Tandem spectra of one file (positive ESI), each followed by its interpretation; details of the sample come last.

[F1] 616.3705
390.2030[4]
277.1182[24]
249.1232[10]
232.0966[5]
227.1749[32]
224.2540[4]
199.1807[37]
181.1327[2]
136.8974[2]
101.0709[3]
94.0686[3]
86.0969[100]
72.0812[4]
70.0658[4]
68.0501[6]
Best ion formula, uncertain: C32H50N5O7+. Another ion of the same compound would help confirm this. (p = 0.72). RT 329 s.
Peaks:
68.0501 = C4H6N+
72.0812 = C4H10N+
86.0969 = C5H12N+
199.1807 = C11H23N2O+
232.0966 = C13H14NO3+
249.1232 = C13H17N2O3+
277.1182 = C14H17N2O4+

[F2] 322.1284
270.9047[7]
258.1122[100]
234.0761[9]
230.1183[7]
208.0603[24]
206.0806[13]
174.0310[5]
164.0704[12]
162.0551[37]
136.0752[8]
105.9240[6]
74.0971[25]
Best ion formula, uncertain: C16H20NO6+. (p = 0.84). RT 331 s.
Peaks:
74.0971 = C4H12N+
136.0752 = C8H10NO+
162.0551 = C9H8NO2+
164.0704 = C9H10NO2+
208.0603 = C10H10NO4+
230.1183 = C14H16NO2+ loss of C2H4O4
234.0761 = C12H12NO4+ loss of C4H8O2
258.1122 = C15H16NO3+ loss of CH2O2 + H2O

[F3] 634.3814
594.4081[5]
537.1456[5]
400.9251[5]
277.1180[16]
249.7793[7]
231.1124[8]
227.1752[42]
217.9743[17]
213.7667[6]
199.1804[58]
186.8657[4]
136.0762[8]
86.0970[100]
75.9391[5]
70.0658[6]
C32H52N5O8+; most likely C32H51N5O8 as [M+H]+. No structure assigned. (p = 0.72). RT 331 s.
Peaks:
70.0658 = C4H8N+
86.0970 = C5H12N+
136.0762 = C8H10NO+
199.1804 = C11H23N2O+
227.1752 = C12H23N2O2+
231.1124 = C13H15N2O2+
277.1180 = C14H17N2O4+

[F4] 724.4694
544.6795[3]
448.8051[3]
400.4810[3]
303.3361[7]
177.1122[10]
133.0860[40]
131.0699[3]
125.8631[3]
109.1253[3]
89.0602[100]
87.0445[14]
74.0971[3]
Best ion formula, uncertain: C32H70NO16+. (p = 0.59). RT 332 s.
Peaks:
87.0445 = C4H7O2+
89.0602 = C4H9O2+
133.0860 = C6H13O3+
177.1122 = C8H17O4+
Chance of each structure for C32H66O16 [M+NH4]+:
OCCOCCOCCOCCOCCOCCOCCOCCCCOCCOCCOCCOCCOCCOCCOCCO (in silico): 11%
CCOCCOCCOCCOCCOCCOCCOCCOCCOCCOCCOCCOCCOCCOCCOCCO: 4%
something else: 85%

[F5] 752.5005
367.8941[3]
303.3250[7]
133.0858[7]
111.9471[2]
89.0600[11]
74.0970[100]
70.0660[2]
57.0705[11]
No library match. Formula candidates: C45H71NO6P+, score 0.11. Low-mass fragments fit 133.0858 C6H13O3+, 89.0600 C4H9O2+, 74.0970 C4H12N+. RT 333 s.

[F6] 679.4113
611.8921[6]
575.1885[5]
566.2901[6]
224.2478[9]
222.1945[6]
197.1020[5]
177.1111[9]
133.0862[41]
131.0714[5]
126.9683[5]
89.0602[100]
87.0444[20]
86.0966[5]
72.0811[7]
Tentatively HO-PEG15-OH, OCCOCCOCCOCCOCCOCCOCCOCCOCCOCCOCCOCCOCCOCCOCCO (C30H62O16, [M+H]+). Another ion of the same compound would help confirm this. (p = 0.52). RT 333 s.
Peaks:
87.0444 = C4H7O2+
89.0602 = C4H9O2+
131.0714 = C6H11O3+
133.0862 = C6H13O3+
197.1020 = C7H17O6+

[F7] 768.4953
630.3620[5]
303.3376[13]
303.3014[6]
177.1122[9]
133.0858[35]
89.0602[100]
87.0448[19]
C34H74NO17+; most likely C34H70O17 as [M+NH4]+. No structure assigned. Likely class: Organooxygen compounds. (p = 0.82). RT 340 s.
Peaks:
87.0448 = C4H7O2+
89.0602 = C4H9O2+
133.0858 = C6H13O3+
177.1122 = C8H17O4+
Chance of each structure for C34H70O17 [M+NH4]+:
CCOCCOCCOCCOCCOCCOCCOCCOCCOCCOCCOCCOCCOCCOCCOCCOCCO (in silico): 14%
something else: 86%

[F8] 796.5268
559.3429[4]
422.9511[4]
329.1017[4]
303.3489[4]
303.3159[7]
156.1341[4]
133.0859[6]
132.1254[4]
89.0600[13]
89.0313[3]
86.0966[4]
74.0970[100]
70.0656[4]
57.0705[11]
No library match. No formula scored well. Low-mass fragments fit 133.0859 C6H13O3+, 89.0600 C4H9O2+, 74.0970 C4H12N+. RT 342 s.

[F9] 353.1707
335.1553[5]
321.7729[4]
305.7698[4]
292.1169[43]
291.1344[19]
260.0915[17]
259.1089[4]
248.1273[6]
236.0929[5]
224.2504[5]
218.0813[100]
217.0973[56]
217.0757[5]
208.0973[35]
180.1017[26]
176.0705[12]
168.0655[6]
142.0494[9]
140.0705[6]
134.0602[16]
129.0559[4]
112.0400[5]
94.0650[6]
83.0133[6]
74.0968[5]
Best ion formula, uncertain: C17H25N2O6+. (p = 0.65). RT 346 s.
Peaks:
74.0968 = C4H12N+
83.0133 = C4H3O2+
94.0650 = C6H8N+
112.0400 = C5H6NO2+
134.0602 = C8H8NO+
140.0705 = C7H10NO2+
142.0494 = C6H8NO3+
168.0655 = C8H10NO3+
176.0705 = C10H10NO2+
180.1017 = C10H14NO2+
208.0973 = C11H14NO3+
217.0973 = C12H13N2O2+
218.0813 = C12H12NO3+
236.0929 = C12H14NO4+
259.1089 = C14H15N2O3+ loss of C3H10O3
260.0915 = C14H14NO4+ loss of C3H11NO2
291.1344 = C15H19N2O4+ loss of C2H6O2

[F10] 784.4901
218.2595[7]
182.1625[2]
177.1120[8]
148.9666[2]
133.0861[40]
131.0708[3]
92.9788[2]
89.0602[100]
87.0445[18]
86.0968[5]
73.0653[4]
Likely HO-PEG17-OH, OCCOCCOCCOCCOCCOCCOCCOCCOCCOCCOCCOCCOCCOCCOCCOCCOCCO (C34H70O18, [M+NH4]+). Likely class: Organooxygen compounds. (p = 0.86). RT 347 s.
Peaks:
87.0445 = C4H7O2+
89.0602 = C4H9O2+ from *CCOCCO
133.0861 = C6H13O3+ from *CCOCCOCCO
177.1120 = C8H17O4+ from *CCOCCOCCOCCO
Chance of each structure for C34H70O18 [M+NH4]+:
HO-PEG17-OH, OCCOCCOCCOCCOCCOCCOCCOCCOCCOCCOCCOCCOCCOCCOCCOCCOCCO: 86%
something else: 14%

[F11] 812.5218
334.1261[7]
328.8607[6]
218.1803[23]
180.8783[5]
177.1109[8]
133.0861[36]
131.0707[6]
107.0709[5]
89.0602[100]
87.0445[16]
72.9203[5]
C36H78NO18+; most likely C36H74O18 as [M+NH4]+. No structure assigned. Likely class: Organooxygen compounds. (p = 0.87). RT 348 s.
Peaks:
87.0445 = C4H7O2+
89.0602 = C4H9O2+
107.0709 = C4H11O3+
131.0707 = C6H11O3+
133.0861 = C6H13O3+
Chance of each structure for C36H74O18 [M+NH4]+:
CCC(COCCOCCOCCOCCOCCO)(COCCOCCOCCOCCOCCO)COCCOCCOCCOCCOCCO: 30%
CCC(COCCOCCOCCOCCO)(COCCOCCOCCOCCO)COCCOCCOCCOCCOCCOCCOCCO (in silico): 5%
CCC(CO)(COCCOCCOCCOCCOCCOCCOCCO)COCCOCCOCCOCCOCCOCCOCCOCCO (in silico): 4%
something else: 61%

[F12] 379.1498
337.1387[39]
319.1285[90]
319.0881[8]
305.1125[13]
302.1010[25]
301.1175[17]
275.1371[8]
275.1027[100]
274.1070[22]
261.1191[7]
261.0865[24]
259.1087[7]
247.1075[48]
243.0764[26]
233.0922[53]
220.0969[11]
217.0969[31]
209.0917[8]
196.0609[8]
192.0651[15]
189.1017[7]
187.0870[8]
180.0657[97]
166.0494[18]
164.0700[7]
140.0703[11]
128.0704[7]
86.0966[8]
Best ion formula, uncertain: C18H23N2O7+. (p = 0.57). RT 350 s.
Peaks:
86.0966 = C5H12N+
128.0704 = C6H10NO2+
140.0703 = C7H10NO2+
164.0700 = C9H10NO2+
166.0494 = C8H8NO3+
180.0657 = C9H10NO3+
187.0870 = C11H11N2O+
189.1017 = C11H13N2O+
192.0651 = C10H10NO3+
196.0609 = C9H10NO4+
209.0917 = C10H13N2O3+
217.0969 = C12H13N2O2+
220.0969 = C12H14NO3+
233.0922 = C12H13N2O3+
243.0764 = C13H11N2O3+
247.1075 = C13H15N2O3+
259.1087 = C14H15N2O3+
274.1070 = C15H16NO4+
275.1027 = C14H15N2O4+

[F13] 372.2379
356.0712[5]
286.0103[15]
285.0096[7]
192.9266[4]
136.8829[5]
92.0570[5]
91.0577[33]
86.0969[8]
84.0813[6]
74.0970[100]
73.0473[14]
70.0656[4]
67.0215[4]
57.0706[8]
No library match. No formula scored well. Low-mass fragments fit 86.0969 C5H12N+, 84.0813 C5H10N+, 74.0970 C4H12N+. RT 350 s.

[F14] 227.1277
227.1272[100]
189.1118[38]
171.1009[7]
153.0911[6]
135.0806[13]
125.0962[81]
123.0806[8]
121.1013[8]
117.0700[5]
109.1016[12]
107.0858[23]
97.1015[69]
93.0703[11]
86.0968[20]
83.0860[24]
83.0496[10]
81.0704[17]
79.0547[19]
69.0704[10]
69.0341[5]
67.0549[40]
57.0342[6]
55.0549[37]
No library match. No formula scored well. Precursor loses C6H10O4 to 81.0704. Low-mass fragments fit 135.0806 C9H11O+, 125.0962 C8H13O+, 123.0806 C8H11O+, 121.1013 C9H13+, 109.1016 C8H13+, 107.0858 C8H11+, 97.1015 C7H13+, 93.0703 C7H9+, 86.0968 C5H12N+, 83.0860 C6H11+, 83.0496 C5H7O+, 81.0704 C6H9+, 79.0547 C6H7+, 69.0704 C5H9+, 69.0341 C4H5O+. Possible markers: 86.0968 (leucine or isoleucine immonium). RT 351 s.

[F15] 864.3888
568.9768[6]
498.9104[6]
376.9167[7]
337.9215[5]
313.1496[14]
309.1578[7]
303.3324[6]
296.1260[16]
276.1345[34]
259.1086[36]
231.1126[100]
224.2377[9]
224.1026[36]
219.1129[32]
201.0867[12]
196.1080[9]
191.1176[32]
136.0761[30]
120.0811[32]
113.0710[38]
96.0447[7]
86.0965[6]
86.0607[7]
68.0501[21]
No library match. No formula scored well. Low-mass fragments fit 136.0761 C8H10NO+, 120.0811 C8H10N+, 113.0710 C5H9N2O+, 96.0447 C5H6NO+, 86.0965 C5H12N+, 86.0607 C4H8NO+, 68.0501 C4H6N+. Possible markers: 136.0761 (tyrosine immonium), 120.0811 (phenylalanine immonium). RT 351 s.

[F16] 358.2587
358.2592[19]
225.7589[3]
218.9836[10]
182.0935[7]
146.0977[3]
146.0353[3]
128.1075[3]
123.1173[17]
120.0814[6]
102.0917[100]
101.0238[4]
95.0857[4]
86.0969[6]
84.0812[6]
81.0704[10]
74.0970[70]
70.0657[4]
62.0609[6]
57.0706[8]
Best ion formula, uncertain: C19H36NO5+. (p = 0.61). RT 352 s.
Peaks:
57.0706 = C4H9+
62.0609 = C2H8NO+
70.0657 = C4H8N+
74.0970 = C4H12N+
81.0704 = C6H9+
84.0812 = C5H10N+
86.0969 = C5H12N+
101.0238 = C4H5O3+
102.0917 = C5H12NO+
120.0814 = C8H10N+
123.1173 = C9H15+
358.2592 = C19H36NO5+ precursor
Chance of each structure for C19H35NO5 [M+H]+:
CCCCOC(=O)CCC(=O)OC1CC(C)(C)N(CCO)C(C)(C)C1 (in silico): 12%
something else: 88%

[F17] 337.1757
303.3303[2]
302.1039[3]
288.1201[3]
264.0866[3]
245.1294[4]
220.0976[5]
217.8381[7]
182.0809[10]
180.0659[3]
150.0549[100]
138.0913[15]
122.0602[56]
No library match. Formula candidates: C17H25N2O5+, score 0.62. Top candidate: [M+H]+ of C17H24N2O5. If C17H25N2O5+: main product ions: 220.0976 C12H14NO3+, 182.0809 C9H12NO3+, 150.0549 C8H8NO2+, 138.0913 C8H12NO+, 122.0602 C7H8NO+. RT 352 s.

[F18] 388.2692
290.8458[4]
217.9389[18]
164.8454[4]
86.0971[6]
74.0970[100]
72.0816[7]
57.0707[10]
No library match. Formula candidates: C20H38NO6+, score 0.38. Low-mass fragments fit 86.0971 C5H12N+, 74.0970 C4H12N+. RT 354 s.

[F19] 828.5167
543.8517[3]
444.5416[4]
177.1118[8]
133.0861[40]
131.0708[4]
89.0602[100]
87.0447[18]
Tentatively OCCOCCOCCOCCOCCOCCOCCOCCOCCOCCOCCOCCOCCOCCOCCOCCOCCOCCO (C36H74O19, [M+NH4]+). Likely class: Organooxygen compounds. (p = 0.70). RT 356 s.
Peaks:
87.0447 = C4H7O2+
89.0602 = C4H9O2+
131.0708 = C6H11O3+
133.0861 = C6H13O3+
177.1118 = C8H17O4+
Chance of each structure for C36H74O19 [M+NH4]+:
OCCOCCOCCOCCOCCOCCOCCOCCOCCOCCOCCOCCOCCOCCOCCOCCOCCOCCO: 70%
something else: 30%

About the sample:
Organism or sample type: Tolypothrix tenuis SAG 94.79
Acquired on: Q Exactive HF
Preparation in this study: Shaking flask cultures centrifuged; supernatant extracted by SPE, cell pellet extracted with 80% methanol; Q Exactive HF non-targeted LC-MS/MS.
Extract: solid phase extraction
Material: culture supernatant
Setting: shaking flask culture
Study: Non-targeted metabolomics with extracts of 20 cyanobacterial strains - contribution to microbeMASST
